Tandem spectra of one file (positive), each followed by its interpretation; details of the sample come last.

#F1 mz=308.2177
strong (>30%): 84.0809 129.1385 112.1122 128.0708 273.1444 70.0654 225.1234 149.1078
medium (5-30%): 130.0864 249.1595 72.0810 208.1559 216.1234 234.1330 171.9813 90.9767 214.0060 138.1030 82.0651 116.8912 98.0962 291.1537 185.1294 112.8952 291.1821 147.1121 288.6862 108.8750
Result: Low-mass fragments fit 149.1078 C9H13N2+, 138.1030 C7H12N3+, 130.0864 C6H12NO2+, 129.1385 C7H17N2+, 112.1122 C7H14N+, 98.0962 C6H12N+, 84.0809 C5H10N+, 82.0651 C5H8N+, 72.0810 C4H10N+, 70.0654 C4H8N+. No formula scored well. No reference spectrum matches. tR 0.3 min.

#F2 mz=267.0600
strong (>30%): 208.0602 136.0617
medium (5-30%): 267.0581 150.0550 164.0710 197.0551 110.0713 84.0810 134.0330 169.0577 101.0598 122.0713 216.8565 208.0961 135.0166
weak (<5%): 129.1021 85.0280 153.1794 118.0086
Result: Low-mass fragments fit 136.0617 C5H6N5+, 101.0598 C5H9O2+, 84.0810 C5H10N+. No formula scored well. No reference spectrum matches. tR 0.3 min.

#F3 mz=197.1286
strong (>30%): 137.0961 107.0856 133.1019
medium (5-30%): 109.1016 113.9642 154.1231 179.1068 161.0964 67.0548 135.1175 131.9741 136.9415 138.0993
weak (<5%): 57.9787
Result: Ion formula probably C10H17N2O2+. This ion alone may not settle the call. (p = 0.73). tR 2.6 min.
Peak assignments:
- m/z 154.1231 C9H16NO+ (loss of HNCO)
- m/z 137.0961 C9H13O+ (loss of CH4N2O)
- m/z 109.1016 C8H13+ (loss of C2H4N2O2)
- m/z 107.0856 C8H11+ (loss of C2H6N2O2)
- m/z 67.0548 C5H7+

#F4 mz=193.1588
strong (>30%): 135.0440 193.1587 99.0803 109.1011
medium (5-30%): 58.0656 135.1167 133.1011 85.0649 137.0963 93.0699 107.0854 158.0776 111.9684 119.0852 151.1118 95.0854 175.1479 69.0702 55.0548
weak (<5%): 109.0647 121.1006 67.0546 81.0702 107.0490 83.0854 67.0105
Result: Likely formula C13H20O ([M+H]+, ion C13H21O+). (p = 0.73). tR 2.9 min.
Peak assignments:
- m/z 193.1587 C13H21O+ (precursor)
- m/z 175.1479 C13H19+ (loss of H2O)
- m/z 151.1118 C10H15O+ (loss of C3H6)
- m/z 137.0963 C9H13O+ (loss of C4H8)
- m/z 135.1167 C10H15+ (loss of C3H6O)
- m/z 133.1011 C10H13+ (loss of C3H8O)
- m/z 121.1006 C9H13+ (loss of C4H8O)
- m/z 119.0852 C9H11+ (loss of C4H10O)
- m/z 109.1011 C8H13+ (loss of C5H8O)
- m/z 109.0647 C7H9O+ (loss of C6H12)
- m/z 107.0854 C8H11+ (loss of C5H10O)
- m/z 99.0803 C6H11O+ (loss of C7H10)
- m/z 95.0854 C7H11+ (loss of C6H10O)
- m/z 93.0699 C7H9+
- m/z 85.0649 C5H9O+
- m/z 69.0702 C5H9+
- m/z 55.0548 C4H7+
Ranked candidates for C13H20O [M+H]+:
- 0.24 Ionone, CC(=O)C=CC1C(C)=CCCC1(C)C
- 0.76 not listed

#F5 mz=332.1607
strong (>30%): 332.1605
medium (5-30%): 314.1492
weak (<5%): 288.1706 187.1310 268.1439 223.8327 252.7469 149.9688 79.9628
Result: Likely formula C17H21N3O4 ([M+H]+, ion C17H22N3O4+). A better scan would help confirm this. (p = 0.78). tR 3.5 min.
Peak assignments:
- m/z 332.1605 C17H22N3O4+ (precursor)
- m/z 314.1492 C17H20N3O3+ (loss of H2O)
- m/z 288.1706 C16H22N3O2+ (loss of CO2)
- m/z 268.1439 C16H18N3O+ (loss of CH2O2 + H2O)

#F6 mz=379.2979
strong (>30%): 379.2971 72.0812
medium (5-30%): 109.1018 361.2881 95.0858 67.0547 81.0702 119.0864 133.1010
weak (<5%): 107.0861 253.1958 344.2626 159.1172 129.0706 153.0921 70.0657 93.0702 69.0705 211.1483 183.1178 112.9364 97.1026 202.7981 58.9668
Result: Ion formula probably C22H39N2O3+. (p = 0.67). tR 4.5 min.
Peak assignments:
- m/z 379.2971 C22H39N2O3+ (precursor)
- m/z 253.1958 C19H25+
- m/z 183.1178 C14H15+
- m/z 159.1172 C12H15+
- m/z 133.1010 C10H13+
- m/z 129.0706 C10H9+
- m/z 119.0864 C9H11+
- m/z 109.1018 C8H13+
- m/z 107.0861 C8H11+
- m/z 95.0858 C7H11+
- m/z 93.0702 C7H9+
- m/z 81.0702 C6H9+
- m/z 72.0812 C4H10N+
- m/z 70.0657 C4H8N+
- m/z 69.0705 C5H9+
- m/z 67.0547 C5H7+

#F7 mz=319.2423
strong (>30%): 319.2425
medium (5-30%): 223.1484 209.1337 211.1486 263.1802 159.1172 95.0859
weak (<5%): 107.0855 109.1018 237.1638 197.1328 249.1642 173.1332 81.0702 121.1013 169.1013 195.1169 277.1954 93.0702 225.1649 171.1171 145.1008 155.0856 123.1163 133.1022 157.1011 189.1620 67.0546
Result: Ion formula probably C24H31+. This ion alone may not settle the call. (p = 0.87). tR 4.5 min.
Peak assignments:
- m/z 319.2425 C24H31+ (precursor)
- m/z 277.1954 C21H25+ (loss of C3H6)
- m/z 263.1802 C20H23+ (loss of C4H8)
- m/z 249.1642 C19H21+ (loss of C5H10)
- m/z 237.1638 C18H21+ (loss of C6H10)
- m/z 223.1484 C17H19+ (loss of C7H12)
- m/z 211.1486 C16H19+
- m/z 197.1328 C15H17+
- m/z 195.1169 C15H15+
- m/z 173.1332 C13H17+
- m/z 171.1171 C13H15+
- m/z 169.1013 C13H13+
- m/z 159.1172 C12H15+
- m/z 157.1011 C12H13+
- m/z 155.0856 C12H11+
- m/z 145.1008 C11H13+
- m/z 133.1022 C10H13+
- m/z 123.1163 C9H15+
- m/z 121.1013 C9H13+
- m/z 109.1018 C8H13+
- m/z 107.0855 C8H11+
- m/z 95.0859 C7H11+
- m/z 93.0702 C7H9+
- m/z 81.0702 C6H9+
- m/z 67.0546 C5H7+

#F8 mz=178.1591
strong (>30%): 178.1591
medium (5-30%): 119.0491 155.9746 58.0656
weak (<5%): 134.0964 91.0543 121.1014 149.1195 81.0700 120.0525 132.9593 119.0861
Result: Ion formula probably C12H20N+. tR 5.0 min.

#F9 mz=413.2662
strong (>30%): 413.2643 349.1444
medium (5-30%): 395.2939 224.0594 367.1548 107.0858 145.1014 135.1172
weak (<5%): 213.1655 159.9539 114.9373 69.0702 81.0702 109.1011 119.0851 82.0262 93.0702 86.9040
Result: Ion formula probably C24H38NaO4+. tR 5.2 min.

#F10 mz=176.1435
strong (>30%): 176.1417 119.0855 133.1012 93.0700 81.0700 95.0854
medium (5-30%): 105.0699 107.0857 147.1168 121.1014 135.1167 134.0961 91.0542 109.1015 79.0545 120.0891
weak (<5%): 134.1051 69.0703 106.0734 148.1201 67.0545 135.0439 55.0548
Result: Neutral losses: C3H6 to 134.0961. Ranked ion formulas (unconfirmed): C12H18N+, score 0.88. Assuming C12H18N+: fragment formulas: 147.1168 C11H15+, 135.1167 C10H15+, 134.0961 C9H12N+, 133.1012 C10H13+, 121.1014 C9H13+, 119.0855 C9H11+, 109.1015 C8H13+, 107.0857 C8H11+, 105.0699 C8H9+, 95.0854 C7H11+, 93.0700 C7H9+, 91.0542 C7H7+, 81.0700 C6H9+, 79.0545 C6H7+, 69.0703 C5H9+, 67.0545 C5H7+, 55.0548 C4H7+. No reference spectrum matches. tR 5.7 min.

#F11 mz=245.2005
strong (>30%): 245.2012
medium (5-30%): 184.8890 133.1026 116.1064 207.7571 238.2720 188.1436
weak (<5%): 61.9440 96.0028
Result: Ion formula probably C16H25N2+. A better scan would help confirm this. tR 8.7 min.

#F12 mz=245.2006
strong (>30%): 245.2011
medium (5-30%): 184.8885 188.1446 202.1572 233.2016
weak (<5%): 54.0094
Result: Ion formula probably C16H25N2+. A better scan would help confirm this. tR 9.1 min.

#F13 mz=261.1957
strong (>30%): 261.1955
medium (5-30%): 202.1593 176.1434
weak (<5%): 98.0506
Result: Ion formula probably C16H25N2O+. (p = 0.69). tR 9.1 min.
Peak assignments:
- m/z 261.1955 C16H25N2O+ (precursor)
- m/z 202.1593 C14H20N+ (loss of C2H5NO)
- m/z 176.1434 C12H18N+ (loss of C4H7NO)

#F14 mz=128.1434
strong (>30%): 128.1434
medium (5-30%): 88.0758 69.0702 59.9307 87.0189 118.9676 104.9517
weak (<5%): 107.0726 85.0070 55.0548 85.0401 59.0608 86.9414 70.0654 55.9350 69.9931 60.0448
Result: Ion formula C8H18N+; adduct and structure open. tR 9.1 min.

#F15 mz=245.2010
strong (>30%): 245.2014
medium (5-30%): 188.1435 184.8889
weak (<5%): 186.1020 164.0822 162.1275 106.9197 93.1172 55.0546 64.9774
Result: Ion formula C16H25N2+; adduct and structure open. A better scan would help confirm this. tR 11.8 min.

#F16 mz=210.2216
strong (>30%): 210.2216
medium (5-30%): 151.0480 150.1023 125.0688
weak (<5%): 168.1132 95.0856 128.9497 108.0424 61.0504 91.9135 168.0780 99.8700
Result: Low-mass fragments fit 95.0856 C7H11+. No formula scored well. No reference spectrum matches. tR 11.8 min.

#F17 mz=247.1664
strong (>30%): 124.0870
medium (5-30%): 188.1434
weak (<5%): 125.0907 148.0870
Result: Ion formula probably C12H19N6+. (p = 0.74). tR 11.8 min.
Peak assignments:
- m/z 124.0870 C6H10N3+

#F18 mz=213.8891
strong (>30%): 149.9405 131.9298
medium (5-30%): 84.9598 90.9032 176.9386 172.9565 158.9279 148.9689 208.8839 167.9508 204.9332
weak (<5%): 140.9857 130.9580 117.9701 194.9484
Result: Reads as inorganic or metal-containing ion. (p = 0.80). tR 12.0 min.

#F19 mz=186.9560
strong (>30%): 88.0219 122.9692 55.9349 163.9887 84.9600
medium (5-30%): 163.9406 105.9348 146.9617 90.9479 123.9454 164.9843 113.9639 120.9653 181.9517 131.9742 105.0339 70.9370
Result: Reads as inorganic or metal-containing ion. (p = 0.80). tR 12.1 min.

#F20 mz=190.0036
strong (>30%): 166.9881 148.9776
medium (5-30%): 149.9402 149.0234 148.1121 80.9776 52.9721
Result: Reads as inorganic or metal-containing ion. (p = 0.80). tR 12.2 min.

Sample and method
Sample origin: Rattus norvegicus
MS platform: Q Exactive
Preparation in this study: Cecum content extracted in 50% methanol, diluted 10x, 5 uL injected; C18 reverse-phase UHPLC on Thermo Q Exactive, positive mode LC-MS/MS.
Sample metadata: extract: 50% MeOH; material: cecum; method: C18 reverse phase, positive mode, Q Exactive; setting: site NY
Dataset: CMI - SEED - Cecum Metabolomics
